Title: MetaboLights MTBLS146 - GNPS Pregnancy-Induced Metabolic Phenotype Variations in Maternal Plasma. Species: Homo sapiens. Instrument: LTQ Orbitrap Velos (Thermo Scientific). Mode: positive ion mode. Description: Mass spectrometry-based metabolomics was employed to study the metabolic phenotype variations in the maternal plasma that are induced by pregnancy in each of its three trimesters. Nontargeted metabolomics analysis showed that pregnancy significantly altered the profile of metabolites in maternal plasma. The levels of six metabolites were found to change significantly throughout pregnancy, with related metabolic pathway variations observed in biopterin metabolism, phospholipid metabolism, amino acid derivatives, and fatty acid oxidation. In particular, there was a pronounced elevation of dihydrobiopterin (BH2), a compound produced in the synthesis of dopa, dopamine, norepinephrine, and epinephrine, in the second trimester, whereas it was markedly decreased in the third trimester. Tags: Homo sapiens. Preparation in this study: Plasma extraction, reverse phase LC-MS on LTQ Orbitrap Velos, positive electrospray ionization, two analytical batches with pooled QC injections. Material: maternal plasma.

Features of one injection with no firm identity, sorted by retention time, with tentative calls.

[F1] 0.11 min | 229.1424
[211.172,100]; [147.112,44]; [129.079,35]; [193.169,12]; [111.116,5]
The ion is C12H21O4+. This scan alone may not settle the call. Some main peaks are unassigned, so the spectrum may be mixed.

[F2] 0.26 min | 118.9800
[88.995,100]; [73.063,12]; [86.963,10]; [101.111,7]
Likely inorganic or metal-containing ion. This scan alone may not settle the call.

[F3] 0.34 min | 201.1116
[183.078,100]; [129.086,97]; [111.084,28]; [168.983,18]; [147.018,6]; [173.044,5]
Tentative composition C10H17O4+. This scan alone may not settle the call. Some main peaks are unassigned, so the spectrum may be mixed.

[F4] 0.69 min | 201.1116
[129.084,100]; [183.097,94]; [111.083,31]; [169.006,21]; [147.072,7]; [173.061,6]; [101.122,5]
Tentative composition C10H17O4+. This scan alone may not settle the call. Some main peaks are unassigned, so the spectrum may be mixed.

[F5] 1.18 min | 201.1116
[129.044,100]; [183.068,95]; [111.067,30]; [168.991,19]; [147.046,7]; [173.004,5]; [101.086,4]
Tentative composition C10H17O4+. This scan alone may not settle the call. Some main peaks are unassigned, so the spectrum may be mixed.

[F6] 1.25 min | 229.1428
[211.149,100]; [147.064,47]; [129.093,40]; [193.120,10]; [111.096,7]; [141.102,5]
Tentative composition C12H21O4+. This scan alone may not settle the call. Some main peaks are unassigned, so the spectrum may be mixed.

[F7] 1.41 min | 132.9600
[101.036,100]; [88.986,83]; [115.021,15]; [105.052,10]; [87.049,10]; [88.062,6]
Likely inorganic or metal-containing ion. This scan alone may not settle the call.

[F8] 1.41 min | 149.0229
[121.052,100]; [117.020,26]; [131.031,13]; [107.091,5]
Tentative composition C8H5O3+. This scan alone may not settle the call. Some main peaks are unassigned, so the spectrum may be mixed.

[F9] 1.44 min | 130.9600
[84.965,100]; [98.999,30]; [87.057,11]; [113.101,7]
Likely inorganic or metal-containing ion. This scan alone may not settle the call.

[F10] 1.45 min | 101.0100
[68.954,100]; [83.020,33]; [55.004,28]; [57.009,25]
Likely inorganic or metal-containing ion. This scan alone may not settle the call.

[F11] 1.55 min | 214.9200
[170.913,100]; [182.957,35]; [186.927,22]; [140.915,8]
Likely inorganic or metal-containing ion.

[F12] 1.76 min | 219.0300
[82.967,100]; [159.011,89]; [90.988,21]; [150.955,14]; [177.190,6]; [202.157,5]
Likely inorganic or metal-containing ion. This scan alone may not settle the call.

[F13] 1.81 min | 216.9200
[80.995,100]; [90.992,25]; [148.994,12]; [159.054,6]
Likely inorganic or metal-containing ion. This scan alone may not settle the call.

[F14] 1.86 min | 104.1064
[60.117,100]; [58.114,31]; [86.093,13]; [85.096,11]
Tentative composition C5H14NO+.

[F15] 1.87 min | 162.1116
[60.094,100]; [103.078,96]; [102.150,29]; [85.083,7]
Tentative composition C7H16NO3+. This scan alone may not settle the call. Some main peaks are unassigned, so the spectrum may be mixed.

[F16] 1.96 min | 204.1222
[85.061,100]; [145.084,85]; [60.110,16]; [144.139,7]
The ion is C9H18NO4+. This scan alone may not settle the call. Some main peaks are unassigned, so the spectrum may be mixed.
